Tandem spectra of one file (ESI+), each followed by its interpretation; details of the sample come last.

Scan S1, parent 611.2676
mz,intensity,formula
478.2624,100,C22H40NO10+
126.0221,66,C2H8NO3S+
514.2836,51,C26H44NO7S+
335.2368,45,
460.2520,37,C22H38NO9+
496.2737,26,C23H46NO6S2+
208.0639,17,C7H14NO4S+
353.2466,15,
531.3096,13,C26H47N2O7S+
317.2270,12,
227.1434,12,C16H19O+
235.1476,11,
253.1585,10,
157.1015,10,C12H13+
Which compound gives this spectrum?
Likely formula C26H43NO10S2 ([M+NH4]+, ion C26H47N2O10S2+). It comes off at 6.4 min.
Chance of each structure for C26H43NO10S2 [M+NH4]+: CC(CCC(=O)NCCS(=O)(=O)O)C1CCC2C3C(=O)CC4CC(OS(=O)(=O)O)CCC4(C)C3CC(O)C12C (in silico), p=0.06; CC(CCC(=O)NCCS(=O)(=O)O)C1CCC2C3C(OS(=O)(=O)O)CC4CC(=O)CCC4(C)C3CC(O)C12C (in silico), p=0.04; other, p=0.90

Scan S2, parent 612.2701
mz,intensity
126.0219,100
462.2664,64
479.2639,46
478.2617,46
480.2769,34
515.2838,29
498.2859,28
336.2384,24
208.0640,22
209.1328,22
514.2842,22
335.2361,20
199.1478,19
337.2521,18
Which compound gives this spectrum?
Likely formula C26H43NO10S2 ([M+NH4]+, ion C26H47N2O10S2+). What was isolated is the M+1 isotope of that ion. It comes off at 6.5 min.

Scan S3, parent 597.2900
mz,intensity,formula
180.1019,100,C10H14NO2+
464.2832,83,C22H42NO9+
181.1050,44,
126.0220,42,C2H8NO3S+
463.2685,17,C22H43N2O4S2+
303.1706,16,C17H23N2O3+
482.2921,16,
304.1740,16,
201.1633,11,C15H21+
124.0756,11,C7H10NO+
147.1168,10,C11H15+
107.0856,10,C8H11+
462.2698,9,
95.0854,9,C7H11+
Annotation?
Likely Taurochenodeoxycholic acid 3-sulfate, CC(CCC(=O)NCCS(=O)(=O)O)C1CCC2C3C(O)CC4CC(OS(=O)(=O)O)CCC4(C)C3CCC12C or a close isomer (C26H45NO9S2, [M+NH4]+). It comes off at 6.5 min.
Chance of each structure for C26H45NO9S2 [M+NH4]+: Taurochenodeoxycholic acid 3-sulfate, CC(CCC(=O)NCCS(=O)(=O)O)C1CCC2C3C(O)CC4CC(OS(=O)(=O)O)CCC4(C)C3CCC12C, p=0.42; Taurochenodeoxycholic acid 7-sulfate, CC(CCC(=O)NCCS(=O)(=O)O)C1CCC2C3C(OS(=O)(=O)O)CC4CC(O)CCC4(C)C3CCC12C, p=0.08; taurodeoxycholic acid 3-sulfate, CC(CCC(=O)NCCS(=O)(=O)O)C1CCC2C3CCC4CC(OS(=O)(=O)O)CCC4(C)C3CC(O)C12C, p=0.07; other, p=0.43

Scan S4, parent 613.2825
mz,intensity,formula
462.2667,100,
126.0220,60,C2H8NO3S+
480.2771,53,
498.2881,43,
337.2520,34,
209.1324,19,
319.2417,19,
516.2988,18,C26H46NO7S+
227.1432,16,C16H19O+
199.1479,13,C15H19+
159.1169,12,C12H15+
208.0638,11,C7H14NO4S+
213.1637,11,C16H21+
105.0700,10,C8H9+
Identity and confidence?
Tentatively 3-Sulfocholyltaurine, CC(CCC(=O)NCCS(=O)(=O)O)C1CCC2C3C(O)CC4CC(OS(=O)(=O)O)CCC4(C)C3CC(O)C12C or a related isomer (C26H45NO10S2, [M+NH4]+). Class: Steroids and steroid derivatives. It comes off at 6.5 min.
Chance of each structure for C26H45NO10S2 [M+NH4]+: 3-Sulfocholyltaurine, CC(CCC(=O)NCCS(=O)(=O)O)C1CCC2C3C(O)CC4CC(OS(=O)(=O)O)CCC4(C)C3CC(O)C12C, p=0.26; CC(CCC(=O)NCCS(=O)(=O)O)C1CCC2C3C(OS(=O)(=O)O)CC4CC(O)CCC4(C)C3CC(O)C12C, p=0.16; other, p=0.58

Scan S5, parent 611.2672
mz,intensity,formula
478.2622,100,C22H40NO10+
126.0219,75,C2H8NO3S+
514.2827,59,C26H44NO7S+
335.2368,47,
460.2495,35,C23H40O7S+•
496.2742,27,C23H46NO6S2+
208.0637,22,C7H14NO4S+
353.2479,18,
531.3087,17,C26H47N2O7S+
317.2240,17,
227.1427,15,C16H19O+
199.1477,14,C15H19+
157.1013,12,C12H13+
209.1328,12,
Annotation?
Likely formula C26H43NO10S2 ([M+NH4]+, ion C26H47N2O10S2+). It comes off at 6.5 min.
Chance of each structure for C26H43NO10S2 [M+NH4]+: CC(CCC(=O)NCCS(=O)(=O)O)C1CCC2C3C(=O)CC4CC(OS(=O)(=O)O)CCC4(C)C3CC(O)C12C (in silico), p=0.06; CC(CCC(=O)NCCS(=O)(=O)O)C1CCC2C3C(OS(=O)(=O)O)CC4CC(=O)CCC4(C)C3CC(O)C12C (in silico), p=0.04; other, p=0.90

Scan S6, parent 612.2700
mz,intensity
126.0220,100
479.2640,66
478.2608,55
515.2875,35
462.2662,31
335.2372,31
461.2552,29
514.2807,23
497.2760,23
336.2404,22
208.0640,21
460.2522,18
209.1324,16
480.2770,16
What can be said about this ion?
Likely formula C26H43NO10S2 ([M+NH4]+, ion C26H47N2O10S2+). What was isolated is the M+1 isotope of that ion. It comes off at 6.5 min.

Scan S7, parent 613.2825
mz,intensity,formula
126.0220,100,C2H8NO3S+
464.2681,90,C22H42NO7S+
463.2704,76,C23H43O7S+
462.2668,54,
482.2790,52,C22H44NO8S+
500.2891,45,C22H46NO9S+
481.2805,42,C23H45O8S+
337.2521,35,
499.2907,34,
480.2771,32,
208.0623,31,C13H8N2O+•
128.0178,29,
209.1325,26,
227.1428,24,C16H19O+
What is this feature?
Tentatively 3-Sulfocholyltaurine, CC(CCC(=O)NCCS(=O)(=O)O)C1CCC2C3C(O)CC4CC(OS(=O)(=O)O)CCC4(C)C3CC(O)C12C or a related isomer (C26H45NO10S2, [M+NH4]+). Class: Steroids and steroid derivatives. It comes off at 6.5 min.
Chance of each structure for C26H45NO10S2 [M+NH4]+: 3-Sulfocholyltaurine, CC(CCC(=O)NCCS(=O)(=O)O)C1CCC2C3C(O)CC4CC(OS(=O)(=O)O)CCC4(C)C3CC(O)C12C, p=0.11; CC(CCC(=O)NCCS(=O)(=O)O)C1CCC2C3C(OS(=O)(=O)O)CC4CC(O)CCC4(C)C3CC(O)C12C, p=0.09; CC(CCC(=O)NCCS(=O)(=O)O)C1CCC2C3C(O)CC4CC(O)CCC4(C)C3CC(OS(=O)(=O)O)C12C (in silico), p=0.03; other, p=0.77

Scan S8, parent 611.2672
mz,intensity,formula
478.2622,100,C22H40NO10+
126.0220,68,C2H8NO3S+
514.2836,57,C26H44NO7S+
335.2365,46,
460.2504,42,C23H40O7S+•
496.2718,28,
208.0638,20,C7H14NO4S+
317.2264,17,
227.1433,16,C16H19O+
353.2462,15,
531.3099,15,C26H47N2O7S+
235.1478,14,
157.1012,10,C12H13+
209.1326,10,
What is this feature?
Likely formula C26H43NO10S2 ([M+NH4]+, ion C26H47N2O10S2+). It comes off at 6.5 min.
Chance of each structure for C26H43NO10S2 [M+NH4]+: CC(CCC(=O)NCCS(=O)(=O)O)C1CCC2C3C(=O)CC4CC(OS(=O)(=O)O)CCC4(C)C3CC(O)C12C (in silico), p=0.06; CC(CCC(=O)NCCS(=O)(=O)O)C1CCC2C3C(OS(=O)(=O)O)CC4CC(=O)CCC4(C)C3CC(O)C12C (in silico), p=0.04; other, p=0.90

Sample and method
Sample origin: Mus musculus
Acquired on: Q Exactive
Strain: C57BL/6J
Material: feces
Method: Q Exactive
Data set: Hyperglycemic Gut Antibiotic Resilience
